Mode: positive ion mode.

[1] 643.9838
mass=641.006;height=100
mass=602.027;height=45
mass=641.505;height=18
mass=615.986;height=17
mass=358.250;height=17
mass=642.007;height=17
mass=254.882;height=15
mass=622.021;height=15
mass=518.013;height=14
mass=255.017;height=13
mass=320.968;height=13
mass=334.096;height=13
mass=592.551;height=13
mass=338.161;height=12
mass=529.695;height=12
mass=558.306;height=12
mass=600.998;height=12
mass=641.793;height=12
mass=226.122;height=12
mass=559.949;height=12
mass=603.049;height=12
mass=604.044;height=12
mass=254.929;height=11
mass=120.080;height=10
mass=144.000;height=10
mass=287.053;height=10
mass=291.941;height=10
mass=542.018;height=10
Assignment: Precursor loses CO to 615.986. tR 219 s.

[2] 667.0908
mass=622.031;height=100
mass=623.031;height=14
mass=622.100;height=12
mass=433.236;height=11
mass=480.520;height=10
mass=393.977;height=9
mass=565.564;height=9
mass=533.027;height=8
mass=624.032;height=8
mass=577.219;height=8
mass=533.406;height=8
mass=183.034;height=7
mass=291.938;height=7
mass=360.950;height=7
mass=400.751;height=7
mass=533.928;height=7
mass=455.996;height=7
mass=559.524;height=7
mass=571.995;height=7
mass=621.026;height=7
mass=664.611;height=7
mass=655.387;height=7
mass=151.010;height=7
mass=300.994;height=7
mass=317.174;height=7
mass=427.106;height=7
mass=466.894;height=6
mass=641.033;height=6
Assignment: Precursor loses C2H7N to 622.031. tR 257 s.

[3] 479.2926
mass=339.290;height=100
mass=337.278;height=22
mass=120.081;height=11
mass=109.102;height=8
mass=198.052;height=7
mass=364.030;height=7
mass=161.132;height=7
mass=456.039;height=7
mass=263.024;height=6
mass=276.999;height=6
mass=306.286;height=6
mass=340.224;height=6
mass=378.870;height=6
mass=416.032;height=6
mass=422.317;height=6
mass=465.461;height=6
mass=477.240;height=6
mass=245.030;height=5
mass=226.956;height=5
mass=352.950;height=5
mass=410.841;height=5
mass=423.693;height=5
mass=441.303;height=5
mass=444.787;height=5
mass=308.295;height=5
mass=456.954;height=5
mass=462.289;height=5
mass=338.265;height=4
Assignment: Small ions: 161.132 C12H17+, 120.081 C8H10N+, 109.102 C8H13+. tR 289 s.

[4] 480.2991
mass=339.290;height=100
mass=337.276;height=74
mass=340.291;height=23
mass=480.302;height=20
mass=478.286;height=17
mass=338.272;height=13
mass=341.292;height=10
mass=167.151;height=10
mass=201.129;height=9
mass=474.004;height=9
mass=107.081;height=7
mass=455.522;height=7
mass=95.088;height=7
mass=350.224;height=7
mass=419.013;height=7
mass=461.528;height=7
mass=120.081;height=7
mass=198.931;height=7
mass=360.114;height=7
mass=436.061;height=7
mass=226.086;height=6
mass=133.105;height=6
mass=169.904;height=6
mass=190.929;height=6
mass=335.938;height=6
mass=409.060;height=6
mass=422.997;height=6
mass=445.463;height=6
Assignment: Small ions: 120.081 C8H10N+, 107.081 C3H11N2O2+. tR 296 s.

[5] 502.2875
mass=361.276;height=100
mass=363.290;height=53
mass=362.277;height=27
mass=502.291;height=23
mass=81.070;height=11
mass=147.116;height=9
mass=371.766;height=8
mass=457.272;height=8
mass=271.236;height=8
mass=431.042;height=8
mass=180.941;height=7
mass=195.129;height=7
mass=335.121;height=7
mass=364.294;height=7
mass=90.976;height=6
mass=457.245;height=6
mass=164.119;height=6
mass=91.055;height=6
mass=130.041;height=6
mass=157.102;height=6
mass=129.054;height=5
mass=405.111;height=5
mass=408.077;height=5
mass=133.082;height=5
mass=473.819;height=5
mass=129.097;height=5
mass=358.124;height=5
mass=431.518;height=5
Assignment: Small ions: 157.102 C12H13+, 91.055 C7H7+, 81.070 C6H9+. tR 312 s.

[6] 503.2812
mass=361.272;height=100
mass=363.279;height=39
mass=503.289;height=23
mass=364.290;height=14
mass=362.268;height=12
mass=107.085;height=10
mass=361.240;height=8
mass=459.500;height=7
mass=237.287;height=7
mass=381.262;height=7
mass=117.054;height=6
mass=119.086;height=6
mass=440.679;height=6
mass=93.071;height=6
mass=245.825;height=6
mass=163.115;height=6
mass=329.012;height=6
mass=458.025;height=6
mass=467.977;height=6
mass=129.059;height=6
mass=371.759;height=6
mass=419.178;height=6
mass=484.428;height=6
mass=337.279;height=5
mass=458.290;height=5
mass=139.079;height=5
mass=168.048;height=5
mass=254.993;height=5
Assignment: Small ions: 119.086 C9H11+, 117.054 C5H9O3+. tR 312 s.

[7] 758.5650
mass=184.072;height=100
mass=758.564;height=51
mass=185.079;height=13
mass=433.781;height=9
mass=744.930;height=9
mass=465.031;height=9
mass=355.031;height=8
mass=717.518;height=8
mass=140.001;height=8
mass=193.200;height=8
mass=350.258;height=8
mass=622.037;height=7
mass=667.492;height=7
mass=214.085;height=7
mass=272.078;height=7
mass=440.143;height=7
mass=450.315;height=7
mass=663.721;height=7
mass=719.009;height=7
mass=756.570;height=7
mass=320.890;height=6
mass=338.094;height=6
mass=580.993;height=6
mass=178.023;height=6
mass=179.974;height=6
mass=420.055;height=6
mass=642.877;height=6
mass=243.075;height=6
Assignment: A weak lead: PC 34:2, C42H80NO8P, [M+H]+. This scan alone may not settle the call. tR 327 s.
Fragment ions: m/z 184.072 C5H15NO4P+; m/z 758.564 precursor

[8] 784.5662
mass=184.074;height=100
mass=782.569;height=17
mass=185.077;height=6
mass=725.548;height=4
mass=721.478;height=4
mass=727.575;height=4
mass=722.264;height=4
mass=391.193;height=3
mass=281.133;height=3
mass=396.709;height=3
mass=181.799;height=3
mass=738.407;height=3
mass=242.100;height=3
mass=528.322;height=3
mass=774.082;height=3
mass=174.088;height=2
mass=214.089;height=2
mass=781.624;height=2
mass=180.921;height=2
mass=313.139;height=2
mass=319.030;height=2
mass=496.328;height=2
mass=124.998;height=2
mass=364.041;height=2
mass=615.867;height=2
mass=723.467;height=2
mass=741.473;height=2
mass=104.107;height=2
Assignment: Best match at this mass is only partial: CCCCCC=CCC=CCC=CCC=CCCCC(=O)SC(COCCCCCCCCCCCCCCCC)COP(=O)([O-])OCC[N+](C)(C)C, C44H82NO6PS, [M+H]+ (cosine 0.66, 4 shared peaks). tR 353 s.

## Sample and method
Instrument: impact
Run type: blank
Method: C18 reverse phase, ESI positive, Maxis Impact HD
Dataset: Malawi Legume Study
Tags: Stool, metabolomics
